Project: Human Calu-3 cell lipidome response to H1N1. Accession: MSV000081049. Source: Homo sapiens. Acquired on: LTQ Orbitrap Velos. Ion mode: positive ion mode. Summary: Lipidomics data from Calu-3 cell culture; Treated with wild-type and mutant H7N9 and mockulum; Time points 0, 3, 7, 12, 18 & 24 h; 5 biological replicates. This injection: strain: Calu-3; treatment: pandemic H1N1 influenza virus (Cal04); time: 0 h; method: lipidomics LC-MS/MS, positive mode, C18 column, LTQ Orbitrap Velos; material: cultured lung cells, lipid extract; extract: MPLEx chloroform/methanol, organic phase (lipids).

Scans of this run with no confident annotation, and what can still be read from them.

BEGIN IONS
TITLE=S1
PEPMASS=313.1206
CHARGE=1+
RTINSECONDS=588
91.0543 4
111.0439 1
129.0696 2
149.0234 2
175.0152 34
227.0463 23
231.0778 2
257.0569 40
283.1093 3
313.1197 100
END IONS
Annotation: Formula candidates: C15H22O5P+, score 0.47. Losses from the precursor: C4H8 to 257.0569. Fragments with one fitting formula: 129.0696 C10H9+, 91.0543 C7H7+.

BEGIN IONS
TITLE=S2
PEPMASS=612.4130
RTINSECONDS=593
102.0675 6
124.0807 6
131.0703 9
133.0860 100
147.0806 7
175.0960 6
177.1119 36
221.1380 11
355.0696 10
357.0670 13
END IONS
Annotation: Fragments with one fitting formula: 133.0860 C6H13O3+, 131.0703 C6H11O3+.

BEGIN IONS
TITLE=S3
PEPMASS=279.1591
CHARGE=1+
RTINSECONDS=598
95.0859 25 C7H11+
109.1014 18 C8H13+
121.1010 15 C9H13+
123.1168 17 C9H15+
135.1168 11 C10H15+
137.0963 12 C9H13O+
149.0232 100 C8H5O3+
201.0461 24
219.0561 14
261.2212 12
END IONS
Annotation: Ion C16H23O4+, likely [M+H]+ of C16H22O4; structure open.
Possible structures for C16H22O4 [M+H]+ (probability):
- 30% Dibutyl phthalate, CCCCOC(=O)c1ccccc1C(=O)OCCCC
- 7% Diisobutyl phthalate, CC(C)COC(=O)c1ccccc1C(=O)OCC(C)C
- 63% something else

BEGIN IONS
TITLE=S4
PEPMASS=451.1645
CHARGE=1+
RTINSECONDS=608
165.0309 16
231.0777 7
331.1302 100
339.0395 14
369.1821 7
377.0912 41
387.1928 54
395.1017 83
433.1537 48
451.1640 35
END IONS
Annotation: Formula candidates: C19H33O8P2+, score 0.61; C24H29NaO5P+, score 0.10. Top candidate: [M+H]+ of C19H32O8P2. If C19H33O8P2+: peaks explained: 433.1537 C19H31O7P2+, 395.1017 C15H25O8P2+, 377.0912 C15H23O7P2+, 369.1821 C19H30O5P+, 339.0395 C11H17O8P2+, 231.0777 C10H16O4P+, 165.0309 C5H10O4P+. Losses from the precursor: H2O to 433.1537, C4H8 to 395.1017.

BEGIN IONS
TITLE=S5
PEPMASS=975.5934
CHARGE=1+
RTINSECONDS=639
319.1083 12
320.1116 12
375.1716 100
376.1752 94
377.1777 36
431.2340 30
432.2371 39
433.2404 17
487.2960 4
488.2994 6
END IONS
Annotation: Ion formula probably C58H87O8P2+. What was isolated is the M+2 isotope of that ion.

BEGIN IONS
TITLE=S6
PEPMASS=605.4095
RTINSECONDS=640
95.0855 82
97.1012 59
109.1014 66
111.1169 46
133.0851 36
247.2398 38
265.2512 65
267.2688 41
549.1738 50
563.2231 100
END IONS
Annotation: Fragments with one fitting formula: 111.1169 C8H15+, 109.1014 C8H13+, 97.1012 C7H13+, 95.0855 C7H11+.

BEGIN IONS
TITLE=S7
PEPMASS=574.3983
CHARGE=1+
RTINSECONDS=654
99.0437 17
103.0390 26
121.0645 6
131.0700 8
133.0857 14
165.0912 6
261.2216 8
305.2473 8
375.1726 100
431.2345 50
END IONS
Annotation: Fragments with one fitting formula: 133.0857 C6H13O3+, 121.0645 C8H9O+, 103.0390 C4H7O3+.

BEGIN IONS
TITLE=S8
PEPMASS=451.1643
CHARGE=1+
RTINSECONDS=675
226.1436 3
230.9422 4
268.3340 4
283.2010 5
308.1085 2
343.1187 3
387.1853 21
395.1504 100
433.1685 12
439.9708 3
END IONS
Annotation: Formula candidates: C20H27N4O6S+, score 0.11.

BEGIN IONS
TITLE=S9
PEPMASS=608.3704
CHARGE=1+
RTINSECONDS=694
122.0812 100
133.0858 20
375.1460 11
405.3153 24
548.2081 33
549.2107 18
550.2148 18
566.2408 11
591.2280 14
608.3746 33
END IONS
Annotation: Fragments with one fitting formula: 133.0858 C6H13O3+, 122.0812 C4H12NO3+.

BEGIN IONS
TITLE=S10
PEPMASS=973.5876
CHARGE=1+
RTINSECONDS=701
262.9974 4
319.1345 8
375.1425 55
431.2372 46 C32H31O+
487.2857 100 C32H39O4+
END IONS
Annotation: Ion formula probably C58H87O8P2+. This scan alone may not settle the call.
Possible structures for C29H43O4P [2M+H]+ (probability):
- 30% CC(C)(C)c1cc2c(c(C(C)(C)C)c1)OP(=O)(O)Oc1c(cc(C(C)(C)C)cc1C(C)(C)C)C2
- 70% something else

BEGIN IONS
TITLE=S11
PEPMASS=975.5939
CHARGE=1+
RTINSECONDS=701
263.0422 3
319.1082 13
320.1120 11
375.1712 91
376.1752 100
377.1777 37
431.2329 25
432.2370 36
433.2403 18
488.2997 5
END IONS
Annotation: Ion formula probably C58H87O8P2+. What was isolated is the M+2 isotope of that ion.

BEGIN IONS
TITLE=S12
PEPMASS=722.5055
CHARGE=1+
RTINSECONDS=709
121.0647 8 C8H9O+
131.0703 10 C6H11O3+
133.0859 100 C6H13O3+
147.0803 7 C10H11O+
177.1119 22 C8H17O4+
209.1168 9 C12H17O3+
247.2052 16 C17H27O+
273.2207 6 C19H29O+
291.2315 22 C19H31O2+
664.3164 8
END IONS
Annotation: Tentatively CCCCCCCCCc1ccc(OCCOCCOCCOCCOCCOCCOCCOCCOCCOCCOCCO)cc1 or a related isomer (C37H68O12, [M+NH4]+).
Possible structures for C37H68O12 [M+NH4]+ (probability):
- 22% CCCCCCCCCc1ccc(OCCOCCOCCOCCOCCOCCOCCOCCOCCOCCOCCO)cc1
- 5% CCCCCCC(C)(C)c1ccc(OCCOCCOCCOCCOCCOCCOCCOCCOCCOCCOCCO)cc1
- 5% CCC(C)CCC(CC)c1ccc(OCCOCCOCCOCCOCCOCCOCCOCCOCCOCCOCCO)cc1
- 4% CCCCCC(C)(CC)c1ccc(OCCOCCOCCOCCOCCOCCOCCOCCOCCOCCOCCO)cc1
- 64% something else

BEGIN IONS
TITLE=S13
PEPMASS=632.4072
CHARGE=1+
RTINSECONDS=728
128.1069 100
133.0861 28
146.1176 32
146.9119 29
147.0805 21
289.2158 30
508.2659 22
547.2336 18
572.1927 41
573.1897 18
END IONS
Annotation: Fragments with one fitting formula: 146.1176 C7H16NO2+, 133.0861 C6H13O3+, 128.1069 C7H14NO+.

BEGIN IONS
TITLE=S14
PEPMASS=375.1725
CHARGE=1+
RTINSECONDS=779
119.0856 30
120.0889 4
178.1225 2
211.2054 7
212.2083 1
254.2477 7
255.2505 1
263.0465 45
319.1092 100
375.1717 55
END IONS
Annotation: Losses from the precursor: C4H8 to 319.1092. Fragments with one fitting formula: 119.0856 C9H11+.

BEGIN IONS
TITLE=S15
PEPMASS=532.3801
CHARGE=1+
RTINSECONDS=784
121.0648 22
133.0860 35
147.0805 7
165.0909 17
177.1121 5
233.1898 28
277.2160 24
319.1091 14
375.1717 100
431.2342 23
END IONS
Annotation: Fragments with one fitting formula: 133.0860 C6H13O3+, 121.0648 C8H9O+.

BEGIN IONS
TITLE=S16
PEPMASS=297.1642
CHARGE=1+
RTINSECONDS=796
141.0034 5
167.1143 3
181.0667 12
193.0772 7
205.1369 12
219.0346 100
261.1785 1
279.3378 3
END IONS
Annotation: Composition C23H21+; not identified further. This scan alone may not settle the call. Much of the strong signal is not assigned to this ion.

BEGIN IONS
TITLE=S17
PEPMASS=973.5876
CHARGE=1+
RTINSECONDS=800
263.0466 6 C13H12O4P+
319.1091 30 C17H20O4P+
375.1717 100 C21H28O4P+
431.2341 11
END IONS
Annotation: Ion formula probably C58H87O8P2+.
Possible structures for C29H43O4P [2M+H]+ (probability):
- 30% CC(C)(C)c1cc2c(c(C(C)(C)C)c1)OP(=O)(O)Oc1c(cc(C(C)(C)C)cc1C(C)(C)C)C2
- 70% something else

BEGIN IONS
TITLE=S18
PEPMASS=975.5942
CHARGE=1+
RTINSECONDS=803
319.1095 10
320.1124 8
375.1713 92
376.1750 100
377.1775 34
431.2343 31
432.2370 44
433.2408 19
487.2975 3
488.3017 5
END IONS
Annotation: Ion formula probably C58H87O8P2+. What was isolated is the M+2 isotope of that ion.

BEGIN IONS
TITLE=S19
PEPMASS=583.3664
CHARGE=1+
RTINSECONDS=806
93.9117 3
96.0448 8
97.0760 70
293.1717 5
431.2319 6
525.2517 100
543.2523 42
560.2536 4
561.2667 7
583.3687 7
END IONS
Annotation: Fragments with one fitting formula: 97.0760 C5H9N2+, 96.0448 C5H6NO+.

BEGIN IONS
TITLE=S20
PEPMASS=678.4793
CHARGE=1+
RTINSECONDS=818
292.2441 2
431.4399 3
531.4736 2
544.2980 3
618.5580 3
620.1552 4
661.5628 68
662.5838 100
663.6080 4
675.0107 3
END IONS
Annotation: Composition C35H68NO11+; not identified further. This scan alone may not settle the call. Much of the strong signal is not assigned to this ion.

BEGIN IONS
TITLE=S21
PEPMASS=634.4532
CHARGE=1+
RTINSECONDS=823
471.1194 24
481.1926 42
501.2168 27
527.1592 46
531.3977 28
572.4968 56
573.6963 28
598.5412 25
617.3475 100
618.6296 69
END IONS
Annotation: Composition C33H64NO10+; not identified further. This scan alone may not settle the call. Much of the strong signal is not assigned to this ion.

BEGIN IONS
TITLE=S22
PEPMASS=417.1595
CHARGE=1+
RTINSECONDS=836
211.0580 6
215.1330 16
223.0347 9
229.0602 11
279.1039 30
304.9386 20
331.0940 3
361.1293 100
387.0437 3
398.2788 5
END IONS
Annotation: Ion formula probably C19H31O6P2+. This scan alone may not settle the call.

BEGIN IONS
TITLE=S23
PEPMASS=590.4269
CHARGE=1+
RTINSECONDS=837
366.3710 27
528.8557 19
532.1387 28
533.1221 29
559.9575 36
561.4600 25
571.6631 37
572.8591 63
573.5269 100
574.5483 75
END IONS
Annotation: Composition C31H60NO9+; not identified further. This scan alone may not settle the call.

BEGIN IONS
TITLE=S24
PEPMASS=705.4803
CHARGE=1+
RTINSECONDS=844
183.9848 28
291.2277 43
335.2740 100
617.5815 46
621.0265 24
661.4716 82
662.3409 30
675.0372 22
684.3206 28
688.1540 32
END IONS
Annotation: Ion formula probably C37H69O12+. This scan alone may not settle the call. Much of the strong signal is not assigned to this ion.

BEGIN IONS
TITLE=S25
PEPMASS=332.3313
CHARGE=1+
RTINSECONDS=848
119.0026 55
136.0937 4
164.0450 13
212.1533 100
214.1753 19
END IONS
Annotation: Ion formula probably C23H42N+.

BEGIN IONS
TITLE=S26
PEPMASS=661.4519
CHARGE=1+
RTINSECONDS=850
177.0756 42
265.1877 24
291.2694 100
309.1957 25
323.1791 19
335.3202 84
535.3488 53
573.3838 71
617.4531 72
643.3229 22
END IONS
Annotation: Ion formula probably C35H65O11+. This scan alone may not settle the call.

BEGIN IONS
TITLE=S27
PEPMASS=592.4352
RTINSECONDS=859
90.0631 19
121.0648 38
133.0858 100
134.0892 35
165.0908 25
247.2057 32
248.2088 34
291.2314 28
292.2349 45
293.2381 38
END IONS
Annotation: Fragments with one fitting formula: 133.0858 C6H13O3+, 121.0648 C8H9O+.

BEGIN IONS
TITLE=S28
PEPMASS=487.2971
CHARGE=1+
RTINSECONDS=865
121.0651 2
133.0857 2
135.0206 7 C4H8O3P+
223.0512 1
279.1134 1
297.1247 1
319.1091 20 C17H20O4P+
375.1718 100 C21H28O4P+
431.1380 4
431.2340 14 C25H36O4P+ (loss of C4H8)
END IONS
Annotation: Ion C29H44O4P+, likely [M+H]+ of C29H43O4P; structure open.
Possible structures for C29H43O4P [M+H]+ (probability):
- 32% CC(C)(C)c1cc2c(c(C(C)(C)C)c1)OP(=O)(O)Oc1c(cc(C(C)(C)C)cc1C(C)(C)C)C2
- 68% something else

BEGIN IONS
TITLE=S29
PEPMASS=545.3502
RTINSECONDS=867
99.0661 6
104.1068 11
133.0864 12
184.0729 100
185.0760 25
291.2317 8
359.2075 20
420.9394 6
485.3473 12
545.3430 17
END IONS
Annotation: Fragments with one fitting formula: 133.0864 C6H13O3+, 104.1068 C5H14NO+, 99.0661 C3H7N4+.

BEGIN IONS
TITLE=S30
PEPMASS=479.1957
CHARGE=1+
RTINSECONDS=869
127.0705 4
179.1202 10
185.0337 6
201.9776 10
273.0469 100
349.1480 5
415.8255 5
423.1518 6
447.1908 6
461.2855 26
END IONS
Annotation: Ion formula probably C21H37O8P2+. This scan alone may not settle the call.

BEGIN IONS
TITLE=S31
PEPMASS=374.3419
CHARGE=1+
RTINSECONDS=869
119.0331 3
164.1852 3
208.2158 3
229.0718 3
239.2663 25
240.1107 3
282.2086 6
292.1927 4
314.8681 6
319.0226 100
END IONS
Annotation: Composition C25H44NO+; not identified further. This scan alone may not settle the call.

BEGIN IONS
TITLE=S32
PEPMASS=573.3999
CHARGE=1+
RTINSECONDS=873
121.0648 48 C8H9O+
133.0859 100
147.0804 18 C10H11O+
149.0960 8 C10H13O+
165.0908 35 C10H13O2+
177.1120 15
184.0729 6
209.1167 9 C12H17O3+
247.2053 71 C17H27O+
291.2314 74 C19H31O2+
END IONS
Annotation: [M+H]+ of C31H56O9; best candidate, uncertain: CCCCCCCCCc1ccc(OCCOCCOCCOCCOCCOCCOCCOCCO)cc1.
Possible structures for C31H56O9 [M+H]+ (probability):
- 54% CCCCCCCCCc1ccc(OCCOCCOCCOCCOCCOCCOCCOCCO)cc1
- 3% CCCCCCC(C)(C)c1ccc(OCCOCCOCCOCCOCCOCCOCCOCCO)cc1
- 3% CCC(C)CCC(CC)c1ccc(OCCOCCOCCOCCOCCOCCOCCOCCO)cc1
- 40% something else

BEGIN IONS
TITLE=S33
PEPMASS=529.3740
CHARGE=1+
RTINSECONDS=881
121.0649 61 C8H9O+
133.0860 100
147.0805 19 C10H11O+
149.0963 6 C10H13O+
163.1115 8 C11H15O+
165.0909 49 C10H13O2+
177.1121 15
209.1170 14 C12H17O3+
247.2056 73 C17H27O+
291.2317 71 C19H31O2+
END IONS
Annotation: Tentatively CCCCCCCCCc1ccc(OCCOCCOCCOCCOCCOCCOCCO)cc1 or a related isomer (C29H52O8, [M+H]+).
Possible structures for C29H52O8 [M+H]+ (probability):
- 38% CCCCCCCCCc1ccc(OCCOCCOCCOCCOCCOCCOCCO)cc1
- 7% CCCCCCC(C)(C)c1ccc(OCCOCCOCCOCCOCCOCCOCCO)cc1
- 5% CCCCCCCCCc1ccccc1OCCOCCOCCOCCOCCOCCOCCO
- 50% something else

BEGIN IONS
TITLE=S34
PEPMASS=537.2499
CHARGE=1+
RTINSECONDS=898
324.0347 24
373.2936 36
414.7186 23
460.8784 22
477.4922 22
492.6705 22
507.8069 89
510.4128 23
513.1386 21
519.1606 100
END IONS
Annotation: Reads as siloxane background ion. This scan alone may not settle the call.
